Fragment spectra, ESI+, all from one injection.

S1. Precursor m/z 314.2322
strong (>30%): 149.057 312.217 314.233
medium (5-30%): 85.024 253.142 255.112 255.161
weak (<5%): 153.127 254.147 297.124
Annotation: Composition C17H32NO4+; not identified further. A better scan would help confirm this. Observed at 3.3 min.

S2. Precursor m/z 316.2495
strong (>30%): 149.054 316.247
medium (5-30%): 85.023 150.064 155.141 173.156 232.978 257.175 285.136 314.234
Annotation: Composition C17H34NO4+; not identified further. A better scan would help confirm this. Observed at 3.4 min.

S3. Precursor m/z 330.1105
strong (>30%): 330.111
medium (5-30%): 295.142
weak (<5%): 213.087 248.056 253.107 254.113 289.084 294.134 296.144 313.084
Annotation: Tentative composition C16H17ClN5O+. Observed at 3.1 min.
Peaks: 330.111: C16H17ClN5O+ (precursor); 313.084: C16H14ClN4O+; 294.134: C16H16N5O+; 289.084: C14H14ClN4O+; 253.107: C14H13N4O+; 248.056: C12H11ClN3O+

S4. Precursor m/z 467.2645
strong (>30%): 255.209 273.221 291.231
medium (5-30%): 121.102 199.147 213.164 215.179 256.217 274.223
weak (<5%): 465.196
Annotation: Likely Androsterone glucuronide, CC12CCC3C(CCC4CC(OC5OC(C(=O)O)C(O)C(O)C5O)CCC43C)C1CCC2=O or a close isomer (C25H38O8, [M+H]+). Likely class: Steroids and steroid derivatives. Observed at 3.5 min.
Ranked candidates for C25H38O8 [M+H]+: Androsterone glucuronide, CC12CCC3C(CCC4CC(OC5OC(C(=O)O)C(O)C(O)C5O)CCC43C)C1CCC2=O 0.74; 5alpha-dihydrotestosterone 17-O-(beta-glucuronate), CC12CCC(=O)CC1CCC1C2CCC2(C)C(OC3OC(C(=O)O)C(O)C(O)C3O)CCC12 0.12; other 0.14
Peaks: 291.231: C19H31O2+; 273.221: C19H29O+; 255.209: C19H27+; 215.179: C16H23+; 213.164: C16H21+; 199.147: C15H19+; 121.102: C9H13+

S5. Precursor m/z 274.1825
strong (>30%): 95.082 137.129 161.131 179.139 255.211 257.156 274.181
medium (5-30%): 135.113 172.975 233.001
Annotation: Mass differences fit NH3 to 257.156. Observed at 3.5 min.

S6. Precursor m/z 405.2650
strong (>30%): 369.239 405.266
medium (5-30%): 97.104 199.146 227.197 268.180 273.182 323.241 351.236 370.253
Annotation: Tentative composition C24H37O5+. Observed at 3.4 min.

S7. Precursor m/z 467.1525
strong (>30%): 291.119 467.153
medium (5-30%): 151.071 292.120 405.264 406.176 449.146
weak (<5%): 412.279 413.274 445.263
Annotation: Ion C20H28NaO11+, likely [M+Na]+ of C20H28O11; structure open. A better scan would help confirm this. Observed at 3.4 min.
Ranked candidates for C20H28O11 [M+Na]+: CC12CCC(C(=O)OC3OC(C(=O)O)C(O)C(O)C3O)C(CCC(=O)O)C1CCC2=O 0.13; other 0.87
Peaks: 467.153: C20H28NaO11+ (precursor); 291.119: C14H20NaO5+; 151.071: C7H12NaO2+

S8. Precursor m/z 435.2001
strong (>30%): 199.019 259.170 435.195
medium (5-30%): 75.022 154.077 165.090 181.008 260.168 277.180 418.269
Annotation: Tentative composition C21H32NaO8+. A better scan would help confirm this. Observed at 3.2 min.
Peaks: 435.195: C21H32NaO8+ (precursor); 277.180: C17H25O3+; 259.170: C17H23O2+; 181.008: C6H6NaO5+; 165.090: C10H13O2+

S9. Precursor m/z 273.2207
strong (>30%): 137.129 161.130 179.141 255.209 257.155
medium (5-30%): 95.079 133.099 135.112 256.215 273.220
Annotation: Composition C19H29O+; not identified further. A better scan would help confirm this. Some main peaks are unassigned, so the spectrum may be mixed. Observed at 3.5 min.

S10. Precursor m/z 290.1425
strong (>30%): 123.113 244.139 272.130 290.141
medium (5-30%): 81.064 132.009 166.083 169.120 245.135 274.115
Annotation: Mass differences fit H2O to 272.130. Observed at 3.1 min.

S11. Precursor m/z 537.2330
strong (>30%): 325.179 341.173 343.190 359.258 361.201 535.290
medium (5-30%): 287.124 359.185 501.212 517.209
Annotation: Tentative composition C27H37O11+. Observed at 3.4 min.
Ranked candidates for C27H36O11 [M+H]+: Aldosterone 18-glucuronide, CC12CCC(=O)C=C1CCC1C2C2CC3(C(OC4OC(C(=O)O)C(O)C(O)C4O)O2)C(C(=O)CO)CCC13 0.17; other 0.83
Peaks: 501.212: C27H33O9+; 361.201: C21H29O5+; 359.258: C23H35O3+; 359.185: C21H27O5+; 343.190: C21H27O4+; 341.173: C21H25O4+; 325.179: C21H25O3+; 287.124: C17H19O4+

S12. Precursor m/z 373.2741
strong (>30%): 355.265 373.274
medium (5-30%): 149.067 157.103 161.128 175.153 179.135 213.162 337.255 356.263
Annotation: Ion C24H37O3+, likely [M+H]+ of C24H36O3; structure open. Likely class: Steroids and steroid derivatives. Observed at 3.3 min.
Peaks: 373.274: C24H37O3+ (precursor); 355.265: C24H35O2+; 213.162: C16H21+

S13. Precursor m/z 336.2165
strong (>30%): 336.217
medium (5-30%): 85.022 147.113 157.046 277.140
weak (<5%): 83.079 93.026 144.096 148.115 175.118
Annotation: Composition C19H30NO4+; not identified further. A better scan would help confirm this. Observed at 3.2 min.

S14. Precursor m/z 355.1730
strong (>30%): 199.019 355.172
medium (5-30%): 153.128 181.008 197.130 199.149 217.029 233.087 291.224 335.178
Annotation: Tentative composition C16H28NaO7+. Observed at 3.3 min.
Ranked candidates for C16H28O7 [M+Na]+: CC1CCC(C(C)C)C(OC2OC(C(=O)O)C(O)C(O)C2O)C1 0.29; other 0.71
Peaks: 355.172: C16H28NaO7+ (precursor); 217.029: C6H10NaO7+; 199.149: C15H19+; 199.019: C6H8NaO6+; 181.008: C6H6NaO5+; 153.128: C10H17O+

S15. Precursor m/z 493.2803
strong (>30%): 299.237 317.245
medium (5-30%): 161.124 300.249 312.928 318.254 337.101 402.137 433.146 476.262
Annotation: Tentative composition C27H41O8+. Observed at 3.5 min.
Peaks: 317.245: C21H33O2+; 299.237: C21H31O+

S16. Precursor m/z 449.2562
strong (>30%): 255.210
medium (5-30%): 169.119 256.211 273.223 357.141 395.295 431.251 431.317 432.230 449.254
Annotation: Mass differences fit C6H8O6 to 273.223. Observed at 3.5 min.

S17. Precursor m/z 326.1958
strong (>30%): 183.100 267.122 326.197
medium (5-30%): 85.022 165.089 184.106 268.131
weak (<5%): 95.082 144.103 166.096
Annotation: Mass differences fit C3H9N to 267.122. Fragments with one fitting formula: 144.103 C7H14NO2+. Observed at 3.2 min.

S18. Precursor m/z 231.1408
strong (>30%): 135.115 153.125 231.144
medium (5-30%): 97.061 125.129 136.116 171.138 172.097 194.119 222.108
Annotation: Tentative composition C12H23O2S+. A better scan would help confirm this. Observed at 3.2 min.
Peaks: 171.138: C10H19O2+; 153.125: C10H17O+; 135.115: C10H15+

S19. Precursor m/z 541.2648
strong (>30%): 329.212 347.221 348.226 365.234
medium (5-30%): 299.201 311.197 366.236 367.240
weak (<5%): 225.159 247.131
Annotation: [M+H]+ of C27H40O11; a weak lead is CC12CCC(OC3OC(C(=O)O)C(O)C(O)C3O)CC1CCC1C2C(=O)CC2(C)C1CCC2(O)C(=O)CO or something close to it. Likely class: Steroids and steroid derivatives. Observed at 3.1 min.
Ranked candidates for C27H40O11 [M+H]+: CC12CCC(OC3OC(C(=O)O)C(O)C(O)C3O)CC1CCC1C2C(=O)CC2(C)C1CCC2(O)C(=O)CO 0.39; CC12CCC(O)CC1CCC1C2C(=O)CC2(C)C1CCC2(O)C(=O)COC1OC(C(=O)O)C(O)C(O)C1O 0.25; other 0.36
Peaks: 365.234: C21H33O5+; 347.221: C21H31O4+; 329.212: C21H29O3+; 311.197: C21H27O2+; 299.201: C20H27O2+; 247.131: C15H19O3+

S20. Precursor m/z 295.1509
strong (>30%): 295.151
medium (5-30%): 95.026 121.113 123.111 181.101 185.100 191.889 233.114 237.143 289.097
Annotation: Composition C14H24NaO5+; not identified further. This ion alone may not settle the call. Observed at 3.3 min.

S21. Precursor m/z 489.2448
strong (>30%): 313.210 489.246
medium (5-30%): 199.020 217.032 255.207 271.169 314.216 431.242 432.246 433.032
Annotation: Tentative composition C25H38NaO8+. Observed at 3.5 min.
Ranked candidates for C25H38O8 [M+Na]+: Androsterone glucuronide, CC12CCC3C(CCC4CC(OC5OC(C(=O)O)C(O)C(O)C5O)CCC43C)C1CCC2=O 0.47; other 0.53
Peaks: 489.246: C25H38NaO8+ (precursor); 313.210: C19H30NaO2+; 271.169: C18H23O2+; 199.020: C6H8NaO6+

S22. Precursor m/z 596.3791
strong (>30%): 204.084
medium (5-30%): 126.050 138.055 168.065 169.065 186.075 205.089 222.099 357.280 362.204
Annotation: [M+H]+ of C32H53NO9; a weak lead is CC(=O)NC1C(OC2CCC3(C)C(C2)C(O)CC2C4CCC(C(C)CCC(=O)O)C4(C)CCC23)OC(CO)C(O)C1O or something close to it. Observed at 3.3 min.
Ranked candidates for C32H53NO9 [M+H]+: CC(=O)NC1C(OC2CC3C4CCC(C(C)CCC(=O)O)C4(C)CCC3C3(C)CCC(O)CC23)OC(CO)C(O)C1O 0.17; CC(=O)NC1C(OC2CCC3(C)C(CCC4C3CC(O)C3(C)C(C(C)CCC(=O)O)CCC43)C2)OC(CO)C(O)C1O 0.17; CC(=O)NC1C(OC2CCC3(C)C(C2)CC(O)C2C3CCC3(C)C(C(C)CCC(=O)O)CCC23)OC(CO)C(O)C1O 0.10; CC(=O)NC1C(OC2CCC3(C)C(C2)C(O)CC2C4CCC(C(C)CCC(=O)O)C4(C)CCC23)OC(CO)C(O)C1O 0.08; CC(=O)NC1C(OC2CC3CC(O)CCC3(C)C3CCC4(C)C(C(C)CCC(=O)O)CCC4C23)OC(CO)C(O)C1O 0.07; other 0.41
Peaks: 357.280: C24H37O2+; 204.084: C8H14NO5+; 186.075: C8H12NO4+; 169.065: C12H9O+; 168.065: C8H10NO3+; 138.055: C7H8NO2+

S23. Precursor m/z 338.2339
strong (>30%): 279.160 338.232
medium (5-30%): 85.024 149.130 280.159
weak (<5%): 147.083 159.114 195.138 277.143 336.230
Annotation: Tentative composition C19H32NO4+. A better scan would help confirm this. Observed at 3.3 min.
Peaks: 338.232: C19H32NO4+ (precursor); 279.160: C16H23O4+; 195.138: C12H19O2+; 149.130: C11H17+

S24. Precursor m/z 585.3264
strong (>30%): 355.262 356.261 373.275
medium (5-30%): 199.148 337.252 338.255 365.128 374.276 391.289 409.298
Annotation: Ion C30H49O11+, likely [M+H]+ of C30H48O11; structure open. Likely class: Steroids and steroid derivatives. Observed at 3.3 min.
Peaks: 373.275: C24H37O3+; 355.262: C24H35O2+; 199.148: C15H19+

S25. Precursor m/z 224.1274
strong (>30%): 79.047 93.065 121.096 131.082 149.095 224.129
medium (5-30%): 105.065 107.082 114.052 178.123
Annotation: Composition C12H18NO3+; not identified further. Some main peaks are unassigned, so the spectrum may be mixed. Observed at 3.3 min.

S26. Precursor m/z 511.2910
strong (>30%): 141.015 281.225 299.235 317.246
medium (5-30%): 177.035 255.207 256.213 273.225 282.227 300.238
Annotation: Tentative composition C27H43O9+. Observed at 3.3 min.
Peaks: 317.246: C21H33O2+; 299.235: C21H31O+; 281.225: C21H29+

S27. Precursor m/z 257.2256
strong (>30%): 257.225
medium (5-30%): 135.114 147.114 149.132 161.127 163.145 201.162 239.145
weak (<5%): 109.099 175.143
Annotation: Tentative composition C19H29+. A better scan would help confirm this. Observed at 3.4 min.

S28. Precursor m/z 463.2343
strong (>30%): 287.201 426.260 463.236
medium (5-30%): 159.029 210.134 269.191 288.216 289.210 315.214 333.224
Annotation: Tentative composition C25H35O8+. A better scan would help confirm this. Observed at 3.2 min.
Ranked candidates for C25H34O8 [M+H]+: 6-dehydrotestosterone 17-glucosiduronic acid, CC12CCC(=O)C=C1C=CC1C2CCC2(C)C(OC3OC(C(=O)O)C(O)C(O)C3O)CCC12 0.05; CC12CCC3C(CC=C4C=C(OC5OC(C(=O)O)C(O)C(O)C5O)CCC43C)C1CCC2=O 0.05; other 0.90
Peaks: 463.236: C25H35O8+ (precursor); 315.214: C17H31O5+; 287.201: C19H27O2+; 269.191: C19H25O+; 159.029: C6H7O5+

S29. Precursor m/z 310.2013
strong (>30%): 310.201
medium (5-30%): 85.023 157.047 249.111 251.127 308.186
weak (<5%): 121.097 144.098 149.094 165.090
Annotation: Composition C17H28NO4+; not identified further. Observed at 3.0 min.

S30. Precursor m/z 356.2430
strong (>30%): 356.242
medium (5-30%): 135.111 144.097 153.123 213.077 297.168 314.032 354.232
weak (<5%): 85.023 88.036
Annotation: Tentative composition C19H34NO5+. A better scan would help confirm this. Observed at 3.2 min.

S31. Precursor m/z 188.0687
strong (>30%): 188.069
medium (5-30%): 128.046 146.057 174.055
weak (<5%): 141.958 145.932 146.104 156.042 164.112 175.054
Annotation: Mass differences fit CH4O to 156.042, C2H2O to 146.057, C2H4O2 to 128.046. Observed at 3.1 min.

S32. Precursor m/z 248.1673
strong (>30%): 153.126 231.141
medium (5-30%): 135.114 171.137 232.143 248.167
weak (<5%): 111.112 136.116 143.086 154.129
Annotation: Tentative composition C12H26NO2S+. This ion alone may not settle the call. Observed at 3.2 min.
Peaks: 248.167: C12H26NO2S+ (precursor); 231.141: C12H23O2S+; 171.137: C10H19O2+; 153.126: C10H17O+

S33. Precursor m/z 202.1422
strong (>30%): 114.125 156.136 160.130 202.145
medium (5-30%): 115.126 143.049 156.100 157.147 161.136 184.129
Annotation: Composition C10H20NO3+; not identified further. A better scan would help confirm this. Observed at 3.1 min.

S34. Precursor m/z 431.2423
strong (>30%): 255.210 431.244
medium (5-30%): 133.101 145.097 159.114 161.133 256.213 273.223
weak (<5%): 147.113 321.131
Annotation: Tentative composition C25H35O6+. A better scan would help confirm this. Observed at 3.5 min.
Peaks: 431.244: C25H35O6+ (precursor); 321.131: C17H21O6+; 255.210: C19H27+; 161.133: C12H17+; 133.101: C10H13+

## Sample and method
Organism: Homo sapiens
Acquired on: maXis
Sample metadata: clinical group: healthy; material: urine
Data set: DrugMetabolism
